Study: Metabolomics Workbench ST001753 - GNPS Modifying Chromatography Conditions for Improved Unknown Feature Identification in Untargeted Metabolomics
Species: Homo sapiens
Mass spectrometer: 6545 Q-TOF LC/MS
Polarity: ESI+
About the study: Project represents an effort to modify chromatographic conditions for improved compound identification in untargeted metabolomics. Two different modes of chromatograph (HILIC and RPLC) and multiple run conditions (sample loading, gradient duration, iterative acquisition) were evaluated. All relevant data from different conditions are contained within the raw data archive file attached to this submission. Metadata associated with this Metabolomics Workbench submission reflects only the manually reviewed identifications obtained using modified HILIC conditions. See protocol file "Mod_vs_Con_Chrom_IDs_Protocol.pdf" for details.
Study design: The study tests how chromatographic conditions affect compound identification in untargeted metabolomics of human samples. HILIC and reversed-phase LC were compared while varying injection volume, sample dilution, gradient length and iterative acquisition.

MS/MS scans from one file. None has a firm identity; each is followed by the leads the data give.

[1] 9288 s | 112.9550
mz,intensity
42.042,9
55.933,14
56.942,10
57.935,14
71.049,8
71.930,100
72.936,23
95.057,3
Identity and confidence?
Reads as inorganic or metal-containing ion.

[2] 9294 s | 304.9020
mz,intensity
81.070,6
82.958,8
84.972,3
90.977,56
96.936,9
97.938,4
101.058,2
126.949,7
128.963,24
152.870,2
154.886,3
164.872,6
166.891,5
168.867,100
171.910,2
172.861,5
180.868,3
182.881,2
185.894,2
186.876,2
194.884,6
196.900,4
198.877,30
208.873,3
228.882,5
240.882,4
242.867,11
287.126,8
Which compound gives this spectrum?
Reads as inorganic or metal-containing ion.

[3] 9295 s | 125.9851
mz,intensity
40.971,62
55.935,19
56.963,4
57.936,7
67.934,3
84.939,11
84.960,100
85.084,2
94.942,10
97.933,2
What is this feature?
Reads as inorganic or metal-containing ion.

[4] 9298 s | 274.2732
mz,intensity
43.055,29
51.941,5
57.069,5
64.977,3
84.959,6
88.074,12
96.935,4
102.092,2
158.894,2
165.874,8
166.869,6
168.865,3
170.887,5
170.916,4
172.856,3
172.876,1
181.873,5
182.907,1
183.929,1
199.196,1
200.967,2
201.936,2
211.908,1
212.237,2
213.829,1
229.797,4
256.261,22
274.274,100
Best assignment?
Mass differences fit H2O to 256.261. Ion formula C16H36NO2+; adduct and structure open.

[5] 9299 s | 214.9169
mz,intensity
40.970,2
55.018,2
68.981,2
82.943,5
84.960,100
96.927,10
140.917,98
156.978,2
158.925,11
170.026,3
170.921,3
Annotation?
Reads as inorganic or metal-containing ion.

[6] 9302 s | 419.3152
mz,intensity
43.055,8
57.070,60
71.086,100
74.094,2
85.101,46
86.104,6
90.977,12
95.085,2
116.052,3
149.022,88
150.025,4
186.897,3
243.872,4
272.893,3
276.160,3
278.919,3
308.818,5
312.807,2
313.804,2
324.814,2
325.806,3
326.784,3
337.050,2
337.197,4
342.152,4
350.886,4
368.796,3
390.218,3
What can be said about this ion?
Ranked ion formulas (unconfirmed): C26H43O4+, score 0.87. If right, neutral C26H42O4, [M+H]+. Assuming C26H43O4+: peaks explained: 149.022 C8H5O3+, 85.101 C6H13+, 71.086 C5H11+, 57.070 C4H9+. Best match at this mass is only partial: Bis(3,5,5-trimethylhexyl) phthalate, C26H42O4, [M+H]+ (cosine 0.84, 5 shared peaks).

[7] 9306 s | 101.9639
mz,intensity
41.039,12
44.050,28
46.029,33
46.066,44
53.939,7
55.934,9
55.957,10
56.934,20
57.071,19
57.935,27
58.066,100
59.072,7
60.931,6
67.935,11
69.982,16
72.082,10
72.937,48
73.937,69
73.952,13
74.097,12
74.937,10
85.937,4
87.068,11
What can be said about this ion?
No formula scored well. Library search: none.

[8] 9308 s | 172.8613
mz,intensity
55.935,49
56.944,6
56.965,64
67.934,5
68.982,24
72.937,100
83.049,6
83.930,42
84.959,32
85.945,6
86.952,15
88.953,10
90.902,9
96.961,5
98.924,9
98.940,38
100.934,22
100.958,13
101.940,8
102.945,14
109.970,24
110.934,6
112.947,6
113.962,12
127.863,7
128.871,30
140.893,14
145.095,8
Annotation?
Reads as inorganic or metal-containing ion.

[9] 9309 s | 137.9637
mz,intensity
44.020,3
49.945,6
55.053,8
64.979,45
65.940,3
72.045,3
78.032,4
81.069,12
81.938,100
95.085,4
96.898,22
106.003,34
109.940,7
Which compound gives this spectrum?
Reads as inorganic or metal-containing ion.

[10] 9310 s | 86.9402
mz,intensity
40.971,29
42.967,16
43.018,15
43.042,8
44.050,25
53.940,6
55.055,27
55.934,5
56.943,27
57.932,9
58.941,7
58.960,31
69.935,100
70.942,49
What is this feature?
No formula scored well. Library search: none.

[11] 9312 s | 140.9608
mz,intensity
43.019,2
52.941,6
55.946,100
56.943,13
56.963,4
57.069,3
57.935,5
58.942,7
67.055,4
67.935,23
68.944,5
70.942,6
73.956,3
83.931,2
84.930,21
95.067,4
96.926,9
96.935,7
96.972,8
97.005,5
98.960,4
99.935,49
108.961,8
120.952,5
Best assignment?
Reads as inorganic or metal-containing ion.

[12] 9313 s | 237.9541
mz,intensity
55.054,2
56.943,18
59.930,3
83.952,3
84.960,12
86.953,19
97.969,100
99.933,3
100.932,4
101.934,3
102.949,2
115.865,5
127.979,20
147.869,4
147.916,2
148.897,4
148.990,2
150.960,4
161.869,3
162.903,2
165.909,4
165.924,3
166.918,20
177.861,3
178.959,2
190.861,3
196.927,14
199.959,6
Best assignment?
Reads as inorganic or metal-containing ion.

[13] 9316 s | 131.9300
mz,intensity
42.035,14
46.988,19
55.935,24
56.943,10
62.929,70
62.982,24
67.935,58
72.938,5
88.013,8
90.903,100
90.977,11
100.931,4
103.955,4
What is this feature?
Reads as inorganic or metal-containing ion.

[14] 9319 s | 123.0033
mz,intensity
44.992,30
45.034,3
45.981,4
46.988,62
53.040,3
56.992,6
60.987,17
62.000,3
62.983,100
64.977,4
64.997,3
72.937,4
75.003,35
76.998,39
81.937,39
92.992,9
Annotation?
Mass differences fit CH2O2 to 76.998, C2H4O2 to 62.983. No formula scored well. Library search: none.

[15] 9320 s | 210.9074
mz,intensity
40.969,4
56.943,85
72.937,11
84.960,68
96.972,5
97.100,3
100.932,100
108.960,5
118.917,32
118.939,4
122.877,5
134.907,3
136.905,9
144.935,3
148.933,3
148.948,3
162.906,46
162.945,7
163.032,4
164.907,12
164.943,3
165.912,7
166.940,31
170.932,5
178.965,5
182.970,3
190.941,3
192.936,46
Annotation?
Reads as inorganic or metal-containing ion.
